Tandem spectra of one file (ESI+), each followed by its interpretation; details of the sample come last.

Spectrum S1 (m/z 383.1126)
383.1122 100 C21H19O7+ (precursor)
305.0794 48 C19H13O4+
99.0439 45 C5H7O2+
267.1578 24
277.0842 21 C18H13O3+
95.0854 21 C7H11+
125.0960 15
93.0698 15 C7H9+
349.2005 15
107.0855 14 C8H11+
323.0904 14 C19H15O5+
71.0492 13 C4H7O+
306.0826 12
321.0734 12 C19H13O5+
81.0698 12 C6H9+
123.0802 12
165.0908 11 C10H13O2+
205.1252 11
Ion C21H19O7+, likely [M+H]+ of C21H18O7; structure open. Observed at 3.8 min.

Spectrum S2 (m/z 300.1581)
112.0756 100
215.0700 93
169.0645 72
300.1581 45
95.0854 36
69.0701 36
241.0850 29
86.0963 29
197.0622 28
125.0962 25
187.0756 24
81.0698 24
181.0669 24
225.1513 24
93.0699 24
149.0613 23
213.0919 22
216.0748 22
Neutral losses: C3H9N to 241.0850. Tentative formulas, best first: C18H22NO3+ (83% of fragment height). If right, neutral C18H21NO3, [M+H]+. Assuming C18H22NO3+: fragment formulas: 241.0850 C15H13O3+, 215.0700 C13H11O3+, 213.0919 C14H13O2+, 187.0756 C12H11O2+, 169.0645 C12H9O+, 112.0756 C6H10NO+, 95.0854 C7H11+, 93.0699 C7H9+, 86.0963 C5H12N+, 81.0698 C6H9+, 69.0701 C5H9+. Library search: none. Observed at 3.8 min.

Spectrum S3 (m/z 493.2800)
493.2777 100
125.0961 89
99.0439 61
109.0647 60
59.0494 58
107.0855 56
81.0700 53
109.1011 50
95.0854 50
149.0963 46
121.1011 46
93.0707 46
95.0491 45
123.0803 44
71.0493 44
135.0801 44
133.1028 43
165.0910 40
Low-mass fragments fit 121.1011 C9H13+, 109.1011 C8H13+, 107.0855 C8H11+, 95.0854 C7H11+, 93.0707 C7H9+, 81.0700 C6H9+, 59.0494 C3H7O+. Tentative formulas, best first: C27H41O8+ (91% of fragment height). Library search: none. Observed at 3.9 min.

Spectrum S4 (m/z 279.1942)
149.0233 100
204.0437 94
109.0659 89 C7H9O+
81.0699 77 C6H9+
95.0854 74 C7H11+
107.0866 66 C8H11+
93.0696 55 C7H9+
124.0870 53
133.1013 53 C10H13+
125.0965 52
214.9262 52
127.1117 51 C8H15O+
111.0802 49 C7H11O+
156.0135 46
109.1012 45 C8H13+
261.1867 42 C17H25O2+
105.0709 40 C8H9+
71.0499 40 C4H7O+
Ion formula C17H27O3+; adduct and structure open. Observed at 4.0 min.

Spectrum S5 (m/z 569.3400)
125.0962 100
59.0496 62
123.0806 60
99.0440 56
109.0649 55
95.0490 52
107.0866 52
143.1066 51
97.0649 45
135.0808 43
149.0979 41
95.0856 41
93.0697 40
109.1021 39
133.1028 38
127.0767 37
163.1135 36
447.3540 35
Low-mass fragments fit 109.1021 C8H13+, 107.0866 C8H11+, 95.0856 C7H11+, 93.0697 C7H9+, 59.0496 C3H7O+. Formula: undetermined. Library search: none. Observed at 4.0 min.

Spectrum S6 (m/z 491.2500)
335.1825 100
227.1273 81
125.0963 77
107.0854 55 C8H11+
189.1147 45
245.1379 44
121.1013 39 C9H13+
99.0440 38 C5H7O2+
165.0905 38 C10H13O2+
59.0496 38 C3H7O+
109.1024 36 C8H13+
109.0649 34 C7H9O+
95.0856 32 C7H11+
95.0492 30 C6H7O+
97.1010 30 C7H13+
119.0855 30 C9H11+
149.0962 28 C10H13O+
71.0494 28 C4H7O+
Best ion formula, uncertain: C24H35N4O7+. This spectrum alone may not be enough to confirm it. Observed at 4.0 min.

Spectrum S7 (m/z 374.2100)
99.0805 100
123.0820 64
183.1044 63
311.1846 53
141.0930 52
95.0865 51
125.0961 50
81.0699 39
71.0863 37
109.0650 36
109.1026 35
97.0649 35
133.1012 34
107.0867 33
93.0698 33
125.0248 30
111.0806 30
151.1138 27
Low-mass fragments fit 133.1012 C10H13+, 107.0867 C8H11+, 95.0865 C7H11+, 93.0698 C7H9+, 81.0699 C6H9+, 71.0863 C5H11+. Formula: undetermined. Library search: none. Observed at 4.1 min.

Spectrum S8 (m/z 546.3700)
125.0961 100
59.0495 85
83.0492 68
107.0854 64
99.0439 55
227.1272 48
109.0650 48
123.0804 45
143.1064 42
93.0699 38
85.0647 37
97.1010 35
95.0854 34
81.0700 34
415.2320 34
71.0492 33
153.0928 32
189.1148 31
Low-mass fragments fit 107.0854 C8H11+, 97.1010 C7H13+, 95.0854 C7H11+, 93.0699 C7H9+, 81.0700 C6H9+, 59.0495 C3H7O+. Formula: undetermined. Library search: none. Observed at 4.2 min.

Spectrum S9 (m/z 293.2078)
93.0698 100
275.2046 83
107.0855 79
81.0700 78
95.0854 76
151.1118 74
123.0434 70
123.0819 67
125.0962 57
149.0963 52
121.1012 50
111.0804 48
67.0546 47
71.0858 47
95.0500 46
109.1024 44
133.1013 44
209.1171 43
Low-mass fragments fit 109.1024 C8H13+, 95.0854 C7H11+, 93.0698 C7H9+, 81.0700 C6H9+, 71.0858 C5H11+, 67.0546 C5H7+. Formula: undetermined. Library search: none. Observed at 4.4 min.

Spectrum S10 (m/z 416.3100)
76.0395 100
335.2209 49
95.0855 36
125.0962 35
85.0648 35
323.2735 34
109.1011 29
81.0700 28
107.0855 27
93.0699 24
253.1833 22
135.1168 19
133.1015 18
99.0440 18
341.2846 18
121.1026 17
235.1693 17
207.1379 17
Low-mass fragments fit 135.1168 C10H15+, 133.1015 C10H13+, 109.1011 C8H13+, 107.0855 C8H11+, 95.0855 C7H11+, 93.0699 C7H9+, 81.0700 C6H9+, 76.0395 C2H6NO2+. Formula: undetermined. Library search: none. Observed at 4.4 min.

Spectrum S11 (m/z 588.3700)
59.0495 100 C3H7O+
125.0962 96
227.1275 59 C12H19O4+
107.0855 50 C8H11+
97.1012 44 C7H13+
123.0805 43
81.0700 42 C6H9+
109.1012 39 C8H13+
95.0854 36 C7H11+
189.1127 36 C9H17O4+
245.1383 33 C12H21O5+
109.0648 33 C7H9O+
99.0440 30 C5H7O2+
447.3457 29 C28H47O4+
143.1068 28 C8H15O2+
209.1537 28 C13H21O2+
95.0491 28 C6H7O+
71.0500 27 C4H7O+
Best ion formula, uncertain: C30H54NO10+. A better scan would help confirm this. Observed at 4.5 min.

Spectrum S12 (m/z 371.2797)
95.0854 100 C7H11+
81.0699 85 C6H9+
107.0856 74 C8H11+
109.1011 73 C8H13+
93.0708 69 C7H9+
125.0963 61
67.0545 61 C5H7+
121.1026 50
69.0702 40 C5H9+
83.0855 40 C6H11+
227.1274 38 C12H19O4+
155.1088 37
147.1170 35 C11H15+
97.1010 35 C7H13+
133.1028 34
123.0819 32
71.0863 32 C5H11+
99.0812 32 C6H11O+
Ion formula C21H39O5+; adduct and structure open. Observed at 4.5 min.

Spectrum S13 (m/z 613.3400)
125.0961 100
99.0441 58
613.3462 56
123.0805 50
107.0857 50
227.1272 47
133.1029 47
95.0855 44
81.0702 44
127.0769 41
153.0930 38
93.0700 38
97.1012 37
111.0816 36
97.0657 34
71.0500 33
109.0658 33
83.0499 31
Low-mass fragments fit 111.0816 C7H11O+, 109.0658 C7H9O+, 107.0857 C8H11+, 97.1012 C7H13+, 97.0657 C6H9O+, 95.0855 C7H11+, 93.0700 C7H9+, 83.0499 C5H7O+, 81.0702 C6H9+, 71.0500 C4H7O+. Formula: undetermined. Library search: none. Observed at 4.5 min.

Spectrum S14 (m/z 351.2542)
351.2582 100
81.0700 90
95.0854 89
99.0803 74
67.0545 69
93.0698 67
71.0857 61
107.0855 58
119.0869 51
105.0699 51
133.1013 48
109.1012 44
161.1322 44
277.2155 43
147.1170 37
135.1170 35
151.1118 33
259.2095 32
Low-mass fragments fit 161.1322 C12H17+, 147.1170 C11H15+, 135.1170 C10H15+, 133.1013 C10H13+, 109.1012 C8H13+, 107.0855 C8H11+, 105.0699 C8H9+, 95.0854 C7H11+, 93.0698 C7H9+, 81.0700 C6H9+, 71.0857 C5H11+, 67.0545 C5H7+. Tentative formulas, best first: C21H35O4+ (91% of fragment height). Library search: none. Observed at 4.5 min.

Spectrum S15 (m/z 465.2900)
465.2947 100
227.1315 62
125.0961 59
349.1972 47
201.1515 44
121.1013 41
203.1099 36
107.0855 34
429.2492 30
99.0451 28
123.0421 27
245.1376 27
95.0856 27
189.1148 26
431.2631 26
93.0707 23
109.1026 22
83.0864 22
Low-mass fragments fit 121.1013 C9H13+, 107.0855 C8H11+, 99.0451 C5H7O2+, 95.0856 C7H11+, 93.0707 C7H9+, 83.0864 C6H11+. Formula: undetermined. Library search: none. Observed at 4.6 min.

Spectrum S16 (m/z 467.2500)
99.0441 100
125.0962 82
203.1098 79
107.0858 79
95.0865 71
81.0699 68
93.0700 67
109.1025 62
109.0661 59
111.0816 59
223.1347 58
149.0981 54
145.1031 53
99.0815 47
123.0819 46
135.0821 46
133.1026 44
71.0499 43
Low-mass fragments fit 111.0816 C7H11O+, 107.0858 C8H11+, 99.0815 C6H11O+, 95.0865 C7H11+, 93.0700 C7H9+, 81.0699 C6H9+, 71.0499 C4H7O+. Formula: undetermined. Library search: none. Observed at 4.6 min.

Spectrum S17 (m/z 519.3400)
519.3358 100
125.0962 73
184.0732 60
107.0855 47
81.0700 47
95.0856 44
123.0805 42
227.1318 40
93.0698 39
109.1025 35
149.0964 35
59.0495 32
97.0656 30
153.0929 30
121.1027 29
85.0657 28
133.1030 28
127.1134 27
Low-mass fragments fit 107.0855 C8H11+, 97.0656 C6H9O+, 95.0856 C7H11+, 93.0698 C7H9+, 85.0657 C5H9O+, 81.0700 C6H9+, 59.0495 C3H7O+. Formula: undetermined. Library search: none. Observed at 4.6 min.

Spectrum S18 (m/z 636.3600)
227.1273 100 C12H19O4+
125.0963 89
97.1011 59 C7H13+
189.1123 52 C9H17O4+
107.0855 36 C8H11+
95.0864 34 C7H11+
109.1023 33 C8H13+
123.0815 30
67.0550 28 C5H7+
59.0500 28 C3H7O+
93.0707 27 C7H9+
81.0706 26 C6H9+
245.1414 25
83.0863 25 C6H11+
133.1027 25
153.0926 24
447.3554 23
165.0931 23
Best ion formula, uncertain: C30H54NO13+. Observed at 4.7 min.

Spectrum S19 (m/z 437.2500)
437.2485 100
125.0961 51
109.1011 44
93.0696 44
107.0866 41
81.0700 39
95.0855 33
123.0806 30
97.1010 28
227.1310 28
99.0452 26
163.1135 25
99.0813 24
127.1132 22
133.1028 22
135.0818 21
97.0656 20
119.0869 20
Low-mass fragments fit 109.1011 C8H13+, 107.0866 C8H11+, 99.0813 C6H11O+, 99.0452 C5H7O2+, 97.1010 C7H13+, 97.0656 C6H9O+, 95.0855 C7H11+, 93.0696 C7H9+, 81.0700 C6H9+. Formula: undetermined. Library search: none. Observed at 4.7 min.

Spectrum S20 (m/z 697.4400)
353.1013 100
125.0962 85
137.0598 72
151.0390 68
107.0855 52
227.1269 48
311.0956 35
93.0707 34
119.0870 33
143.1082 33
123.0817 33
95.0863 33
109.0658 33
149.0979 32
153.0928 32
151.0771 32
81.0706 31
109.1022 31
Low-mass fragments fit 109.1022 C8H13+, 109.0658 C7H9O+, 107.0855 C8H11+, 95.0863 C7H11+, 93.0707 C7H9+, 81.0706 C6H9+. Formula: undetermined. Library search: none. Observed at 4.8 min.

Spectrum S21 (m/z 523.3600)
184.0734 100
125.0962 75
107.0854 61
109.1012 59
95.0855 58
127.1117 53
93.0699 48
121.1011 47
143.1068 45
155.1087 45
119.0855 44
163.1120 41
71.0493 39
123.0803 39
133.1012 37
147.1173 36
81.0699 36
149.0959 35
Low-mass fragments fit 147.1173 C11H15+, 133.1012 C10H13+, 121.1011 C9H13+, 119.0855 C9H11+, 109.1012 C8H13+, 107.0854 C8H11+, 95.0855 C7H11+, 93.0699 C7H9+, 81.0699 C6H9+. Tentative formulas, best first: C28H52NaO7+ (91% of fragment height). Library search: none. Observed at 4.8 min.

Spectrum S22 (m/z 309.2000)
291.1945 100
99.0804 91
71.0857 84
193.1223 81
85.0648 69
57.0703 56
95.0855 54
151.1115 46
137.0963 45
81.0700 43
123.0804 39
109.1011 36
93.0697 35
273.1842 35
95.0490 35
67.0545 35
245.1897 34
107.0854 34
Low-mass fragments fit 109.1011 C8H13+, 107.0854 C8H11+, 95.0855 C7H11+, 93.0697 C7H9+, 81.0700 C6H9+, 71.0857 C5H11+, 67.0545 C5H7+, 57.0703 C4H9+. Formula: undetermined. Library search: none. Observed at 4.8 min.

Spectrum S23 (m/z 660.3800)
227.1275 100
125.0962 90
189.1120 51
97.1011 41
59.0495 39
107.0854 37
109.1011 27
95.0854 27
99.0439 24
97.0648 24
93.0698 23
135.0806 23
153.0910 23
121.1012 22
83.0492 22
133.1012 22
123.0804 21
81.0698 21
Low-mass fragments fit 133.1012 C10H13+, 121.1012 C9H13+, 109.1011 C8H13+, 107.0854 C8H11+, 97.1011 C7H13+, 95.0854 C7H11+, 93.0698 C7H9+, 81.0698 C6H9+, 59.0495 C3H7O+. Tentative formulas, best first: C29H58NO15+ (100% of fragment height). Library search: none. Observed at 4.9 min.

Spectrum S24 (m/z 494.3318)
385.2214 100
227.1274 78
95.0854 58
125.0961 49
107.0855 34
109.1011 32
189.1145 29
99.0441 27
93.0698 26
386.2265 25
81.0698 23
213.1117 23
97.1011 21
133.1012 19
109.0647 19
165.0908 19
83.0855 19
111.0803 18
Low-mass fragments fit 133.1012 C10H13+, 109.1011 C8H13+, 107.0855 C8H11+, 97.1011 C7H13+, 95.0854 C7H11+, 93.0698 C7H9+, 83.0855 C6H11+, 81.0698 C6H9+. Formula: undetermined. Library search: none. Observed at 4.9 min.

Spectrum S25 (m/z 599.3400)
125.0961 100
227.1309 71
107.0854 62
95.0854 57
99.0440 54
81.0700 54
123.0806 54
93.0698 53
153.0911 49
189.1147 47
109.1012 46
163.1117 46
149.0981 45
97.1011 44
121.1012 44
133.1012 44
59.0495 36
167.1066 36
Low-mass fragments fit 133.1012 C10H13+, 121.1012 C9H13+, 109.1012 C8H13+, 107.0854 C8H11+, 97.1011 C7H13+, 95.0854 C7H11+, 93.0698 C7H9+, 81.0700 C6H9+, 59.0495 C3H7O+. Formula: undetermined. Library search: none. Observed at 4.9 min.

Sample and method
Organism or sample type: Homo sapiens
MS platform: Q Exactive
Study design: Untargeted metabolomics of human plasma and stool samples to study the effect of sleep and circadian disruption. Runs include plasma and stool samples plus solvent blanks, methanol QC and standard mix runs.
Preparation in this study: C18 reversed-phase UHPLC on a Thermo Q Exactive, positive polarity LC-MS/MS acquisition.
Material: feces
Method: C18 RP-UHPLC, positive mode, Q Exactive
Dataset: ONR HumanStudy
